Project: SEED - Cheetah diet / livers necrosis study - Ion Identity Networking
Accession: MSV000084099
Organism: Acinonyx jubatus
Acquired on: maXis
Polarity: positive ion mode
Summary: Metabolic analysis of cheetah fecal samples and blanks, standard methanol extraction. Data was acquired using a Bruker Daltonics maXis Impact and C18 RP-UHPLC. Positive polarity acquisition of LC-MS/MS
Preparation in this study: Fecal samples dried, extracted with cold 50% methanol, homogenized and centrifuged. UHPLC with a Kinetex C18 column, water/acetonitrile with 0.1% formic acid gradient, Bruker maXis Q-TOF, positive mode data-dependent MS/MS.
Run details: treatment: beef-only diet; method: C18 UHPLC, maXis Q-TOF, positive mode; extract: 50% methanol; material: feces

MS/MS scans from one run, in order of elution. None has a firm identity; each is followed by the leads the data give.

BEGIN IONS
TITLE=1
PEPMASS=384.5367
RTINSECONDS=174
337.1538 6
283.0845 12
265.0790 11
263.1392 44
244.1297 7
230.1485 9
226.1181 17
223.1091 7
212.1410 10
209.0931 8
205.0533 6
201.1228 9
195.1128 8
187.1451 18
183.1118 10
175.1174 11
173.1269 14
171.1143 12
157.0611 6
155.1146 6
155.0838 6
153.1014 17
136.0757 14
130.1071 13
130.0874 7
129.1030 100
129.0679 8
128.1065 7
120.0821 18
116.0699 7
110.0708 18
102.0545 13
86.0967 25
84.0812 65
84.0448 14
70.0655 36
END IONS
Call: By mass alone: 157.0611 C6H9N2O3+, 136.0757 C8H10NO+, 110.0708 C5H8N3+, 102.0545 C4H8NO2+, 86.0967 C5H12N+, 84.0812 C5H10N+, 84.0448 C4H6NO+, 70.0655 C4H8N+.

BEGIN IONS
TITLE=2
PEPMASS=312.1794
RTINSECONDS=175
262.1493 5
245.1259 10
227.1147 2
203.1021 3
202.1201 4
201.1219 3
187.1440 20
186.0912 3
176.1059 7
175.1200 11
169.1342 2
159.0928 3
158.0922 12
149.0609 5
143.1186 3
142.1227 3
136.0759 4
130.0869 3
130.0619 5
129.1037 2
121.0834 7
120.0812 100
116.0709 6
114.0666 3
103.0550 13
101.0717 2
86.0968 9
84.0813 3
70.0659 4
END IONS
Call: By mass alone: 120.0812 C8H10N+, 116.0709 C5H10NO2+, 86.0968 C5H12N+.

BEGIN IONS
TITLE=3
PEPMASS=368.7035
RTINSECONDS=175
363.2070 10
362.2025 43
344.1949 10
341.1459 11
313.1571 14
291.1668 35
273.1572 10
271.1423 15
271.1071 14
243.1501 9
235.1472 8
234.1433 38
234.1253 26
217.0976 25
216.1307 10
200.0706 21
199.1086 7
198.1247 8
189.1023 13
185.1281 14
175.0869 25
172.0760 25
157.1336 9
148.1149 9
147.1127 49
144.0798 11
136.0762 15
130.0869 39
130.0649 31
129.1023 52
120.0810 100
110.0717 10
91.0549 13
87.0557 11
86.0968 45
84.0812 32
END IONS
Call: By mass alone: 157.1336 C8H17N2O+, 147.1127 C6H15N2O2+, 136.0762 C8H10NO+, 130.0869 C6H12NO2+, 130.0649 C9H8N+, 129.1023 C6H13N2O+, 120.0810 C8H10N+, 87.0557 C3H7N2O+, 86.0968 C5H12N+, 84.0812 C5H10N+.

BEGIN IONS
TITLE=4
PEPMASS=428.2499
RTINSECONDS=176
313.1852 4
286.1944 3
285.1933 17
268.1791 2
267.1817 11 C13H23N4O2+ loss of C6H11NO4
238.1527 3
215.1219 8
214.1196 59
211.1447 8 C11H19N2O2+
183.1497 10 C10H19N2O+
175.1182 3
173.0923 3
169.0963 4
158.0988 5
157.0978 76 C7H13N2O2+
147.1116 3
136.0757 3
130.1060 8
129.1024 100 C6H13N2O+
129.0710 2
116.0703 19 C5H10NO2+
110.0717 2
82.0668 3
72.0816 7 C4H10N+
70.0661 4
END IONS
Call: [M+H]+ of C19H33N5O6; a weak lead is CC(C)C(NC(=O)CN)C(=O)NCC(=O)NC(C(=O)N1CCCC1C(=O)O)C(C)C or something close to it. Class: Polypeptides. (p = 0.60).
Possible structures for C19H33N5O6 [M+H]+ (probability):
- CC(C)C(NC(=O)CN)C(=O)NCC(=O)NC(C(=O)N1CCCC1C(=O)O)C(C)C 60%
- not listed 40%

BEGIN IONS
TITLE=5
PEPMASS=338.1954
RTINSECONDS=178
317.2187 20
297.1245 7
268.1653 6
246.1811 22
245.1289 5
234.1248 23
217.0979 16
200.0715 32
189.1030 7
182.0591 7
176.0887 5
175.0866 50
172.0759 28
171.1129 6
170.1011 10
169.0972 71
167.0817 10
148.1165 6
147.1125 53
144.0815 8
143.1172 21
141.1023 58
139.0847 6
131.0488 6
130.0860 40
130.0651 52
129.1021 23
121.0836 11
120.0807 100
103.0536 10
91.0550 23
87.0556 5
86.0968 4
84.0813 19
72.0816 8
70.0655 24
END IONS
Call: By mass alone: 171.1129 C8H15N2O2+, 147.1125 C6H15N2O2+, 141.1023 C7H13N2O+, 130.0860 C6H12NO2+, 130.0651 C9H8N+, 129.1021 C6H13N2O+, 120.0807 C8H10N+, 87.0556 C3H7N2O+, 84.0813 C5H10N+, 70.0655 C4H8N+.

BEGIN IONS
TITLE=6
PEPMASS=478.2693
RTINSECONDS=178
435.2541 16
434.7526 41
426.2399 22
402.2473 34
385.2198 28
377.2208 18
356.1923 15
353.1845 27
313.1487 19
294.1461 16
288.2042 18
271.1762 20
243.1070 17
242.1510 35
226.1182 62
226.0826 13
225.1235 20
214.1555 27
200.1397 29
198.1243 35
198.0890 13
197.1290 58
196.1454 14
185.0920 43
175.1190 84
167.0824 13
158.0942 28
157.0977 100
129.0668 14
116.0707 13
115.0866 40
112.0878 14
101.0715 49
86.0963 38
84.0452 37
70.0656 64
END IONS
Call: By mass alone: 157.0977 C7H13N2O2+, 116.0707 C5H10NO2+, 115.0866 C5H11N2O+, 101.0715 C4H9N2O+, 86.0963 C5H12N+, 70.0656 C4H8N+. Formula candidates: C20H40N5O6S+ 0.09.

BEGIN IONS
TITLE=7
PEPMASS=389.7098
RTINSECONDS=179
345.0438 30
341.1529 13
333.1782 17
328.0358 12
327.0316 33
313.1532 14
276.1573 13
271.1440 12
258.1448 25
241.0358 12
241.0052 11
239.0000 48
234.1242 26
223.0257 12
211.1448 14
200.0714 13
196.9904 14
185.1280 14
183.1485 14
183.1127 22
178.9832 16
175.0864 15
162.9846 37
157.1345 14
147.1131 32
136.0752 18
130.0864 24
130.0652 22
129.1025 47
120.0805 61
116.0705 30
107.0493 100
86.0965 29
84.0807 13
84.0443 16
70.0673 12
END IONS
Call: By mass alone: 147.1131 C6H15N2O2+, 130.0864 C6H12NO2+, 130.0652 C9H8N+, 129.1025 C6H13N2O+, 120.0805 C8H10N+, 116.0705 C5H10NO2+, 107.0493 C7H7O+, 86.0965 C5H12N+, 84.0807 C5H10N+, 84.0443 C4H6NO+.

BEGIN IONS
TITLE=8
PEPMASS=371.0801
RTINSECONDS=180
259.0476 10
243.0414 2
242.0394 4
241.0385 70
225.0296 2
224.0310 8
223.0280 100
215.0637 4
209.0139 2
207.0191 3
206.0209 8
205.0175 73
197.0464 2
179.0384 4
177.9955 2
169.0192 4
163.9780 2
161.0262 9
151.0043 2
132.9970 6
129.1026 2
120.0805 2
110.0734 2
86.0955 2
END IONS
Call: Likely metal adduct ion. A better scan would help confirm this. (p = 0.76)
